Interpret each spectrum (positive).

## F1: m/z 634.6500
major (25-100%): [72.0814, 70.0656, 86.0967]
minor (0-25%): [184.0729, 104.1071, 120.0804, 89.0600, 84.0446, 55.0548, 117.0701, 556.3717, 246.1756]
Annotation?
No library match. Candidate ion formulas, none certain: C42H84NO2+ (score 0.83, explains 82%). Under C42H84NO2+: peaks explained: 120.0804 C8H10N+, 117.0701 C9H9+, 104.1071 C5H14NO+, 86.0967 C5H12N+, 84.0446 C4H6NO+, 72.0814 C4H10N+, 70.0656 C4H8N+, 55.0548 C4H7+. Observed at 4.2 min.

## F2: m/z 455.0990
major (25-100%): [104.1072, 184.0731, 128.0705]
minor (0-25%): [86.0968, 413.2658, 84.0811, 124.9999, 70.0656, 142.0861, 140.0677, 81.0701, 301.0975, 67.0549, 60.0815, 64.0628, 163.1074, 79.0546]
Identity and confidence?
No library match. Candidate ion formulas, none certain: C17H20N4O9P+ (score 0.09, explains 90%). Fragments with one fitting formula: 163.1074 C6H15N2O3+, 104.1072 C5H14NO+, 86.0968 C5H12N+, 84.0811 C5H10N+, 81.0701 C6H9+, 79.0546 C6H7+, 70.0656 C4H8N+, 67.0549 C5H7+, 60.0815 C3H10N+. Commonly read as 104.1072 (choline), though other structures fit. Observed at 4.2 min.

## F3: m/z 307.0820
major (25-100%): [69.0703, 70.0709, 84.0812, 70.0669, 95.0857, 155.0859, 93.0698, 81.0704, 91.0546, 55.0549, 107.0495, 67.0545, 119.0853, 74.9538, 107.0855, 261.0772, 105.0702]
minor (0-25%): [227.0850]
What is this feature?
The ion is C16H11N4O3+. This scan alone may not settle the call. Observed at 4.2 min.

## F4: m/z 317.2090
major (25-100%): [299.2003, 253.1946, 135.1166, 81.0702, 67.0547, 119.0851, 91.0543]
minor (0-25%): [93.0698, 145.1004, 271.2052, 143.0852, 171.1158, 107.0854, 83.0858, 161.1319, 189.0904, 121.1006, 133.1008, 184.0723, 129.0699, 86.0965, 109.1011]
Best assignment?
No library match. No confident formula. Precursor loses H2O to 299.2003, CH2O2 to 271.2052, CH2O2 + H2O to 253.1946. Fragments with one fitting formula: 91.0543 C7H7+, 86.0965 C5H12N+, 83.0858 C6H11+, 81.0702 C6H9+, 67.0547 C5H7+. Commonly read as 91.0543 (benzyl or tropylium), though other structures fit. Observed at 4.2 min.

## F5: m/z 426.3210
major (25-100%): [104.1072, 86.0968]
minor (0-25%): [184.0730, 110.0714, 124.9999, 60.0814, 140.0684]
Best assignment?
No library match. No confident formula. Fragments with one fitting formula: 104.1072 C5H14NO+, 86.0968 C5H12N+, 60.0814 C3H10N+. Commonly read as 104.1072 (choline), though other structures fit. Observed at 4.2 min.

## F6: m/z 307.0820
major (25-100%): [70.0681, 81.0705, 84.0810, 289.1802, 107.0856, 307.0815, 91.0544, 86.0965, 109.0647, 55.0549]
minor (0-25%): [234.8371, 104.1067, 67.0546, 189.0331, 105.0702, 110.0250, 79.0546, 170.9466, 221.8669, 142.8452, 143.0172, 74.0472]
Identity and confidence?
The ion is C16H11N4O3+. This scan alone may not settle the call. Observed at 4.2 min.

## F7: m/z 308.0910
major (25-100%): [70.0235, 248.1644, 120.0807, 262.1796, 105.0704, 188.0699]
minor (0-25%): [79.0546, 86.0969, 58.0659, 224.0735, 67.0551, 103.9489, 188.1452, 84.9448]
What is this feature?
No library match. No confident formula. Fragments with one fitting formula: 105.0704 C8H9+, 86.0969 C5H12N+, 79.0546 C6H7+, 67.0551 C5H7+, 58.0659 C3H8N+. Commonly read as 86.0969 (leucine or isoleucine immonium), though other structures fit. Observed at 4.2 min.

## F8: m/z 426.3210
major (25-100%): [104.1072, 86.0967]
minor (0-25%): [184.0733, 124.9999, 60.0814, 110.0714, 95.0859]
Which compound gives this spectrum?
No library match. No confident formula. Fragments with one fitting formula: 104.1072 C5H14NO+, 95.0859 C7H11+, 86.0967 C5H12N+, 60.0814 C3H10N+. Commonly read as 104.1072 (choline), though other structures fit. Observed at 4.2 min.

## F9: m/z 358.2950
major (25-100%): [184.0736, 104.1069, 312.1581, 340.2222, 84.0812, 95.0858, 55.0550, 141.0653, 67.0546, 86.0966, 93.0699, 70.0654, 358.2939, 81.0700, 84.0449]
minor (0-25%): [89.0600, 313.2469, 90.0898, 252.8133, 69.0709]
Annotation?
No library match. No confident formula. Fragments with one fitting formula: 104.1069 C5H14NO+, 95.0858 C7H11+, 93.0699 C7H9+, 89.0600 C4H9O2+, 86.0966 C5H12N+, 84.0812 C5H10N+, 84.0449 C4H6NO+, 81.0700 C6H9+, 70.0654 C4H8N+, 69.0709 C5H9+, 67.0546 C5H7+, 55.0550 C4H7+. Commonly read as 104.1069 (choline), 89.0600 (polyethylene glycol unit), 84.0812 (lysine or pipecolate immonium), though other structures fit. Observed at 4.2 min.

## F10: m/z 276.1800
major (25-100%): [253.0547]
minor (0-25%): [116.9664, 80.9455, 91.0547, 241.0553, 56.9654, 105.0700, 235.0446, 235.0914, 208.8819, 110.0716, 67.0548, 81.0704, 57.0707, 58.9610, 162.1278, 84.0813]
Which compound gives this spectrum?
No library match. No confident formula. Fragments with one fitting formula: 105.0700 C8H9+, 91.0547 C7H7+, 81.0704 C6H9+, 67.0548 C5H7+. Observed at 4.2 min.

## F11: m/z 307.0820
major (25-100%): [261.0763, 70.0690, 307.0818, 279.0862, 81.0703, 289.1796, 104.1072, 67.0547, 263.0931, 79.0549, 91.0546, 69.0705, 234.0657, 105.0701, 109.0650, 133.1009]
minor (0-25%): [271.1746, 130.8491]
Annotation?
C16H11N4O3+; most likely C16H10N4O3 as [M+H]+. No structure assigned. Observed at 4.2 min.

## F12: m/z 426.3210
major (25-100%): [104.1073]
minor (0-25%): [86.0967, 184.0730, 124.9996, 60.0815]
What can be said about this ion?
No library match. No confident formula. Fragments with one fitting formula: 104.1073 C5H14NO+, 86.0967 C5H12N+, 60.0815 C3H10N+. Commonly read as 104.1073 (choline), though other structures fit. Observed at 4.2 min.

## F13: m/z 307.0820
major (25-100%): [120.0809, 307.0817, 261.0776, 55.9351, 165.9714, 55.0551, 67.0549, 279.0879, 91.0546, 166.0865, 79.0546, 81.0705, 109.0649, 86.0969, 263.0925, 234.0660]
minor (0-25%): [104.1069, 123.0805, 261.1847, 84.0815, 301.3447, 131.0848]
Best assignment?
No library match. No confident formula. Precursor loses CO to 279.0879, CO2 to 263.0925, CH2O2 to 261.0776. Fragments with one fitting formula: 120.0809 C8H10N+, 104.1069 C5H14NO+, 91.0546 C7H7+, 86.0969 C5H12N+, 84.0815 C5H10N+, 81.0705 C6H9+, 79.0546 C6H7+, 67.0549 C5H7+, 55.0551 C4H7+. Commonly read as 120.0809 (phenylalanine immonium), 104.1069 (choline), 91.0546 (benzyl or tropylium), though other structures fit. Observed at 4.2 min.

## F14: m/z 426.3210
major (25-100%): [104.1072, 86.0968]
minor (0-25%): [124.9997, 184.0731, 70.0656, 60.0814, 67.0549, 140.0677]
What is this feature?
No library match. No confident formula. Fragments with one fitting formula: 104.1072 C5H14NO+, 86.0968 C5H12N+, 70.0656 C4H8N+, 60.0814 C3H10N+. Commonly read as 104.1072 (choline), though other structures fit. Observed at 4.3 min.

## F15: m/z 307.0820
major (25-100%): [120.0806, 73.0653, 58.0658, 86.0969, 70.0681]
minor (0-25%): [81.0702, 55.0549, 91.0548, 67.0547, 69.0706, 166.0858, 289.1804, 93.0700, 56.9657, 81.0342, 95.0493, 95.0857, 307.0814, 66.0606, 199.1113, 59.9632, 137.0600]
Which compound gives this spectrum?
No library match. No confident formula. Fragments with one fitting formula: 95.0857 C7H11+, 93.0700 C7H9+, 91.0548 C7H7+, 86.0969 C5H12N+, 81.0702 C6H9+, 69.0706 C5H9+, 67.0547 C5H7+, 58.0658 C3H8N+, 55.0549 C4H7+. Commonly read as 86.0969 (leucine or isoleucine immonium), though other structures fit. Observed at 4.3 min.

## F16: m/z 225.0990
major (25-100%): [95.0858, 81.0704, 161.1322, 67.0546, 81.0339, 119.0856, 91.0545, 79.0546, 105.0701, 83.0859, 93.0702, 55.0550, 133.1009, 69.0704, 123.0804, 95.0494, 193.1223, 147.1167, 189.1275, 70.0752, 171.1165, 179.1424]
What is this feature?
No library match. No confident formula. Fragments with one fitting formula: 119.0856 C9H11+, 105.0701 C8H9+, 95.0858 C7H11+, 93.0702 C7H9+, 91.0545 C7H7+, 83.0859 C6H11+, 81.0704 C6H9+, 79.0546 C6H7+, 69.0704 C5H9+, 67.0546 C5H7+, 55.0550 C4H7+. Commonly read as 91.0545 (benzyl or tropylium), though other structures fit. Observed at 4.3 min.

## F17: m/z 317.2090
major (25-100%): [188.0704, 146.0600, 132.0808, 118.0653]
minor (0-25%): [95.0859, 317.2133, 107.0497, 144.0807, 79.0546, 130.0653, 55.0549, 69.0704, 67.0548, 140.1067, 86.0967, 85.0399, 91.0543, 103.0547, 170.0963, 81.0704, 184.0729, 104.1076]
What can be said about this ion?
Ion formula probably C20H29O3+. This scan alone may not settle the call. Some main peaks are unassigned, so the spectrum may be mixed. Observed at 4.3 min.

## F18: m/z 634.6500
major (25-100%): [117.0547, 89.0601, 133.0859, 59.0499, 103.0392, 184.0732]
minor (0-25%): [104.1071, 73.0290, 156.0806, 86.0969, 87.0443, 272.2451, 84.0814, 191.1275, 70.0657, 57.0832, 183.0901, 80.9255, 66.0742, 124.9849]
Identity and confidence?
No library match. No confident formula. Fragments with one fitting formula: 117.0547 C5H9O3+, 104.1071 C5H14NO+, 103.0392 C4H7O3+, 89.0601 C4H9O2+, 87.0443 C4H7O2+, 86.0969 C5H12N+, 84.0814 C5H10N+, 73.0290 C3H5O2+, 70.0657 C4H8N+, 59.0499 C3H7O+. Commonly read as 104.1071 (choline), 89.0601 (polyethylene glycol unit), though other structures fit. Observed at 4.3 min.

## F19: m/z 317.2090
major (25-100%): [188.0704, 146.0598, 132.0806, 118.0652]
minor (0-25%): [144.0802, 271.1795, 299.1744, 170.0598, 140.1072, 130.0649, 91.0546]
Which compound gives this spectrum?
Ion formula probably C20H29O3+. This scan alone may not settle the call. Some main peaks are unassigned, so the spectrum may be mixed. Observed at 4.3 min.

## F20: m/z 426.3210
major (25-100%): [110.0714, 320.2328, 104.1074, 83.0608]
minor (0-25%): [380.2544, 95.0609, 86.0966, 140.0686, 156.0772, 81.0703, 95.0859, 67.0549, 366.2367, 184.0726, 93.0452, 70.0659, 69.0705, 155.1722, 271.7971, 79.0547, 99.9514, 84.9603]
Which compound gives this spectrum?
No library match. No confident formula. Fragments with one fitting formula: 104.1074 C5H14NO+, 95.0859 C7H11+, 95.0609 C5H7N2+, 86.0966 C5H12N+, 83.0608 C4H7N2+, 81.0703 C6H9+, 70.0659 C4H8N+, 69.0705 C5H9+, 67.0549 C5H7+. Commonly read as 104.1074 (choline), though other structures fit. Observed at 4.3 min.

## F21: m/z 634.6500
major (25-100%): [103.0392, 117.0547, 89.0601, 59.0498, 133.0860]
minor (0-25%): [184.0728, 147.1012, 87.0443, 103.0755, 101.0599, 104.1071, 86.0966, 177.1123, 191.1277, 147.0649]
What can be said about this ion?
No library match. No confident formula. Fragments with one fitting formula: 117.0547 C5H9O3+, 104.1071 C5H14NO+, 103.0392 C4H7O3+, 89.0601 C4H9O2+, 87.0443 C4H7O2+, 86.0966 C5H12N+, 59.0498 C3H7O+. Commonly read as 89.0601 (polyethylene glycol unit), though other structures fit. Observed at 4.3 min.

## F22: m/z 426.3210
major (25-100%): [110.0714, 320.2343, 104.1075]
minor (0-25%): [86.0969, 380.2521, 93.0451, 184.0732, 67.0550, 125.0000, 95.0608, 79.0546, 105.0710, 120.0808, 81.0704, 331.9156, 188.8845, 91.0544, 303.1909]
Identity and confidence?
Ion formula probably C24H44NO5+. The call may need more than this one scan. Observed at 4.3 min.
Peaks:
  67.0550 C5H7+
  79.0546 C6H7+
  81.0704 C6H9+
  91.0544 C7H7+
  105.0710 C8H9+

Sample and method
Sample origin: Papio
Mass spectrometer: Q Exactive
Preparation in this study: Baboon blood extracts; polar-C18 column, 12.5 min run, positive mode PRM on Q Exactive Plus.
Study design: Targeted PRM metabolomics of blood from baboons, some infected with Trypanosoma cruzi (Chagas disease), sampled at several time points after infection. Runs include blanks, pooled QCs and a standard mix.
Material: blood
Method: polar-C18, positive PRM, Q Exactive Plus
Study: Massive UTEP BB Pos PRM 04192019
Accession: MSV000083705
